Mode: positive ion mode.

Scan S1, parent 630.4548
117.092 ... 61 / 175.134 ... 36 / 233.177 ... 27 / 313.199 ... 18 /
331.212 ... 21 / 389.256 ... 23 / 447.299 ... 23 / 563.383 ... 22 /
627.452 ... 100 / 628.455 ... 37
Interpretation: Ion formula C32H65NNaO9+; adduct and structure open. This ion alone may not settle the call. Retention time: 8.6 min.

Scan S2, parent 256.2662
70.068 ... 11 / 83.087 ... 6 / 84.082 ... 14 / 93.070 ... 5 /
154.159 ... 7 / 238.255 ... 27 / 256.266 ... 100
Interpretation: Neutral losses: H2O to 238.255. Formula: undetermined. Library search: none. Retention time: 8.7 min.

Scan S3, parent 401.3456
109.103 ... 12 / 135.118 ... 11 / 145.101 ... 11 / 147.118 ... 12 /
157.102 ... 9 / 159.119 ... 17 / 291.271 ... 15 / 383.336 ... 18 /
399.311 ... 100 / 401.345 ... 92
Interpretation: Neutral losses: H2O to 383.336. Low-mass fragments fit 145.101 C11H13+. Formula: undetermined. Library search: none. Retention time: 9.0 min.

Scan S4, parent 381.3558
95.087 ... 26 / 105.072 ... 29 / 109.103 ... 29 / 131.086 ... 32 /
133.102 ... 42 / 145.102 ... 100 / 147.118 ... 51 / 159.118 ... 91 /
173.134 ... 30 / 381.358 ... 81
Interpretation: Low-mass fragments fit 131.086 C10H11+. Formula: undetermined. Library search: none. Retention time: 9.0 min.

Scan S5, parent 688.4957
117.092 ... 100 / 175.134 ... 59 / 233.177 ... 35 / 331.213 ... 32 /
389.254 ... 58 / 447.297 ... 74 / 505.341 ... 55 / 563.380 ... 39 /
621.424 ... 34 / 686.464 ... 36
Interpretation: Best ion formula, uncertain: C37H70NO10+. This ion alone may not settle the call. Retention time: 9.0 min.

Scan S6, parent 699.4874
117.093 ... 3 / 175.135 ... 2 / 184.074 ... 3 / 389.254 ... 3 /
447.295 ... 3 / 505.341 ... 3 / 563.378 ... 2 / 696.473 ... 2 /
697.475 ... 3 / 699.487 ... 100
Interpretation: Formula: undetermined. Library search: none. Retention time: 9.0 min.

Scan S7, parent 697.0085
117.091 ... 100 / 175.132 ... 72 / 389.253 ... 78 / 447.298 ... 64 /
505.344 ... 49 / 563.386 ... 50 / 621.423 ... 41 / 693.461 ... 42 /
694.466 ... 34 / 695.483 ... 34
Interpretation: Low-mass fragments fit 117.091 C6H13O2+. Formula: undetermined. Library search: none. Retention time: 9.0 min.

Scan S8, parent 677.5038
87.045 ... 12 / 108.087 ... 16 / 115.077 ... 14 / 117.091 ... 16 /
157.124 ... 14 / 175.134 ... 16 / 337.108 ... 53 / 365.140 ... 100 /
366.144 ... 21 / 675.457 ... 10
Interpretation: Best ion formula, uncertain: C37H70N2NaO7+. This scan alone may not settle the call. Retention time: 9.0 min.

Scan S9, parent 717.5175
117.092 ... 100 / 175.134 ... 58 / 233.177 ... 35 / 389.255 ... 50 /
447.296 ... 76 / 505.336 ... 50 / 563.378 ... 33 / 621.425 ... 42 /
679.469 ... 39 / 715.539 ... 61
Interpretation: Formula: undetermined. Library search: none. Retention time: 9.2 min.

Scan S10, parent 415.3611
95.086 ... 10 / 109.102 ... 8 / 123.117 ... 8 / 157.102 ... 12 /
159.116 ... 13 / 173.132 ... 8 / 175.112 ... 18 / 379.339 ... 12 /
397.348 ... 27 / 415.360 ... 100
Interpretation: Neutral losses: 2 H2O to 379.339. Low-mass fragments fit 173.132 C13H17+, 159.116 C12H15+, 123.117 C9H15+. Formula: undetermined. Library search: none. Retention time: 9.2 min.

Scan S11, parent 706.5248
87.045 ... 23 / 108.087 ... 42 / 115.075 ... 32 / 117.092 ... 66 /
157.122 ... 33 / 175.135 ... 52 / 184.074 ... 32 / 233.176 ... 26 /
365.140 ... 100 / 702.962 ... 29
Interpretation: Low-mass fragments fit 157.122 C9H17O2+, 115.075 C6H11O2+. Formula: undetermined. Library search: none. Retention time: 9.2 min.

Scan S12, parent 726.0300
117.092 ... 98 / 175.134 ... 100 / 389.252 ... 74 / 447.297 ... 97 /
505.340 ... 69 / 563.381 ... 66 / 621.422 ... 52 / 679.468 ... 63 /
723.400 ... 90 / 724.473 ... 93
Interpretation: Formula: undetermined. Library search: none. Retention time: 9.2 min.

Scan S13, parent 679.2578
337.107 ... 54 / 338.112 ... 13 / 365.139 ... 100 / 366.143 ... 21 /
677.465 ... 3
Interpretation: Ranked ion formulas (unconfirmed): C33H43O15+, score 0.84. The first would be C33H42O15 as [M+H]+. If C33H43O15+: fragment formulas: 365.139 C22H21O5+, 337.107 C20H17O5+. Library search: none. Retention time: 9.2 min.

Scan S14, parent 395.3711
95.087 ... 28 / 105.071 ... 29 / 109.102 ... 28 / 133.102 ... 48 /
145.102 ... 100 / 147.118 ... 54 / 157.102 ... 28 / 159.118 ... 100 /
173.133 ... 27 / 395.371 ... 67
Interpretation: Low-mass fragments fit 173.133 C13H17+. Formula: undetermined. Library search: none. Retention time: 9.3 min.

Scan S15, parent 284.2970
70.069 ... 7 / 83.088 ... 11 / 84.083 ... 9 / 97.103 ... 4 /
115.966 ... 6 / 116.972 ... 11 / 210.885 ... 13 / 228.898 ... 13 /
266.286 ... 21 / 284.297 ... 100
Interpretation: Reads as inorganic or metal-containing ion. This scan alone may not settle the call. Retention time: 9.3 min.

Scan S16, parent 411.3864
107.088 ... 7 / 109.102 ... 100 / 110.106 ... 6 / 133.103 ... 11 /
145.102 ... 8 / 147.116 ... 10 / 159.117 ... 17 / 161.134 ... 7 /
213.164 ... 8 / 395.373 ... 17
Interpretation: Low-mass fragments fit 147.116 C11H15+. Formula: undetermined. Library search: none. Retention time: 9.3 min.

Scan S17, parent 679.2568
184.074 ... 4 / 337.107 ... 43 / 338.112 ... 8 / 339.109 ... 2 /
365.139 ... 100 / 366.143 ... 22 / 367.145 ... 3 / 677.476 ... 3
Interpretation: Ranked ion formulas (unconfirmed): C27H44N4O14P+, score 0.19. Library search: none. Retention time: 9.3 min.

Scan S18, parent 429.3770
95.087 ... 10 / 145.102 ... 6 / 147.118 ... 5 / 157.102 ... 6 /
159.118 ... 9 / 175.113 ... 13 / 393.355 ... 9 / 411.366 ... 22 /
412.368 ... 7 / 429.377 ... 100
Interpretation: Neutral losses: H2O to 411.366, 2 H2O to 393.355. Formula: undetermined. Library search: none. Retention time: 9.4 min.

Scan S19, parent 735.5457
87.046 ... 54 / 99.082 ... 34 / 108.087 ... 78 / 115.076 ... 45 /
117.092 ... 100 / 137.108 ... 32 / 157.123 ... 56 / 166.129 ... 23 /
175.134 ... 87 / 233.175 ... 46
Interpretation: Best ion formula, uncertain: C42H76N2O6P+. This scan alone may not settle the call. Retention time: 9.4 min.

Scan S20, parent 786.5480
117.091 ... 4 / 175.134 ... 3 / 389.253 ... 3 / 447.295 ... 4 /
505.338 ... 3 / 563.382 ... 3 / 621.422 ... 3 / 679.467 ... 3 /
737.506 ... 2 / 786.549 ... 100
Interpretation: Low-mass fragments fit 117.091 C6H13O2+. Formula: undetermined. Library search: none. Retention time: 9.6 min.

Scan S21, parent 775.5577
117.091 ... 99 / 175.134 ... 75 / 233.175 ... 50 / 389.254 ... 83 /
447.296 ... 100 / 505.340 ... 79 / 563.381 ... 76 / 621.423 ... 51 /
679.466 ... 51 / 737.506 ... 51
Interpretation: Low-mass fragments fit 117.091 C6H13O2+. Formula: undetermined. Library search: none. Retention time: 9.6 min.

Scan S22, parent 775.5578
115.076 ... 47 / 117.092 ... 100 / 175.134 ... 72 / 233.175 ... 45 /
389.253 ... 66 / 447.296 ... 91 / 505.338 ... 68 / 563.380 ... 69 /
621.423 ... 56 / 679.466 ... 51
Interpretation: Low-mass fragments fit 115.076 C6H11O2+. Formula: undetermined. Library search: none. Retention time: 9.6 min.

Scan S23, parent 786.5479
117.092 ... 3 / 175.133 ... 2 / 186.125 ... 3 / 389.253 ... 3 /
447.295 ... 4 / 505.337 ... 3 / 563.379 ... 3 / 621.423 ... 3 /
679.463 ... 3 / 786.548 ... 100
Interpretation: Low-mass fragments fit 117.092 C6H13O2+. Formula: undetermined. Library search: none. Retention time: 9.7 min.

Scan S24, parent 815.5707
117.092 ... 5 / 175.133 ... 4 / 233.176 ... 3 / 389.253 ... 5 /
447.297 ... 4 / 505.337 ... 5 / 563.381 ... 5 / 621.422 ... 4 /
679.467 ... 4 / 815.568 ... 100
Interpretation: Formula: undetermined. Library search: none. Retention time: 9.8 min.

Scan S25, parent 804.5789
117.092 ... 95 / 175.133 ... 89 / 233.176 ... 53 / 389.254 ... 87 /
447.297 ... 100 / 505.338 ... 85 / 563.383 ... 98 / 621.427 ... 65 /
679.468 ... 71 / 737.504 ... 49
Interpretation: Formula: undetermined. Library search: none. Retention time: 9.8 min.

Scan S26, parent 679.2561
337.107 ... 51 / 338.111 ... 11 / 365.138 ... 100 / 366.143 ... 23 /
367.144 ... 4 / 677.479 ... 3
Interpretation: Ranked ion formulas (unconfirmed): C27H44N4O14P+, score 0.18. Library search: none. Retention time: 9.9 min.

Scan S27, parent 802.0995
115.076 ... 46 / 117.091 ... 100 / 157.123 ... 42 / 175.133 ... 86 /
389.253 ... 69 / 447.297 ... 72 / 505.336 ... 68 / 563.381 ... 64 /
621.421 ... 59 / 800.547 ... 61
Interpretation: Low-mass fragments fit 117.091 C6H13O2+. Formula: undetermined. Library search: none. Retention time: 9.9 min.

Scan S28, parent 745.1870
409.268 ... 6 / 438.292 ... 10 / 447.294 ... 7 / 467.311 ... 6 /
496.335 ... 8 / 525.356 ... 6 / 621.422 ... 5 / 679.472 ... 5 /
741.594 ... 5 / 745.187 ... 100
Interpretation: Formula: undetermined. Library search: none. Retention time: 9.9 min.

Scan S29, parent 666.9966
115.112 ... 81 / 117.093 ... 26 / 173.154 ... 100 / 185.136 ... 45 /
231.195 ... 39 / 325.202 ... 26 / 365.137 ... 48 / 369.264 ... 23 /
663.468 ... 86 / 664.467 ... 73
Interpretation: Low-mass fragments fit 173.154 C10H21O2+, 115.112 C7H15O+. Formula: undetermined. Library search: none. Retention time: 10.2 min.

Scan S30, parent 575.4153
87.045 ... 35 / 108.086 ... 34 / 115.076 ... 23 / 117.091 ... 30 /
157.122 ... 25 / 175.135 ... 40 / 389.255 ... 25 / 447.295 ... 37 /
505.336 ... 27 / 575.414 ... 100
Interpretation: Low-mass fragments fit 157.122 C9H17O2+, 117.091 C6H13O2+. Formula: undetermined. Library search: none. Retention time: 10.2 min.

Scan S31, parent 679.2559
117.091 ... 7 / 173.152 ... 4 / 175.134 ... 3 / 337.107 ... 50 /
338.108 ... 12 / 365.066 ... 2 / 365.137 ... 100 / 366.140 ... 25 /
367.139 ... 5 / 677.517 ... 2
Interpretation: Ranked ion formulas (unconfirmed): C33H43O15+, score 0.51; C31H44NaO15+, score 0.18. The first would be C33H42O15 as [M+H]+. If C33H43O15+: main product ions: 365.137 C22H21O5+, 337.107 C20H17O5+, 117.091 C6H13O2+. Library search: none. Retention time: 10.3 min.

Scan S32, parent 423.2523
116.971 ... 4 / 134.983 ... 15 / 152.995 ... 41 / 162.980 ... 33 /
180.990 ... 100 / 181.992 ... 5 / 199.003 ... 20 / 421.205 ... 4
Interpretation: Ion C20H40O7P+, likely [M+H]+ of C20H39O7P; structure open. This scan alone may not settle the call. Retention time: 10.4 min.
Peaks:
- 134.983 C3H4O4P+
- 152.995 C3H6O5P+
- 180.990 C4H6O6P+
Chance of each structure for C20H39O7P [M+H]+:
- dibutyl 2-dibutoxyphosphorylbutanedioate, CCCCOC(=O)CC(C(=O)OCCCC)P(=O)(OCCCC)OCCCC (26%)
- (1,4-dioctoxy-1,4-dioxobutan-2-yl)phosphonic acid, CCCCCCCCOC(=O)CC(C(=O)OCCCCCCCC)P(=O)(O)O (10%)
- other (64%)

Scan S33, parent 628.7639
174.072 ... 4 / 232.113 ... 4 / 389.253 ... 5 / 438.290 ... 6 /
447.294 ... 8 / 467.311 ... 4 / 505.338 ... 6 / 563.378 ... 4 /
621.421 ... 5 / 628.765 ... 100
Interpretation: Formula: undetermined. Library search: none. Retention time: 10.6 min.

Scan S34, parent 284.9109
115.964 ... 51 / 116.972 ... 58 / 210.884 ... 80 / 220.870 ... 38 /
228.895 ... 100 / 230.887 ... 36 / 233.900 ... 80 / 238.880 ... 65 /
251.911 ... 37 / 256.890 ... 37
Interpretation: Reads as inorganic or metal-containing ion. Retention time: 10.8 min.

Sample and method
Source: Homo sapiens
Instrument: maXis
Preparation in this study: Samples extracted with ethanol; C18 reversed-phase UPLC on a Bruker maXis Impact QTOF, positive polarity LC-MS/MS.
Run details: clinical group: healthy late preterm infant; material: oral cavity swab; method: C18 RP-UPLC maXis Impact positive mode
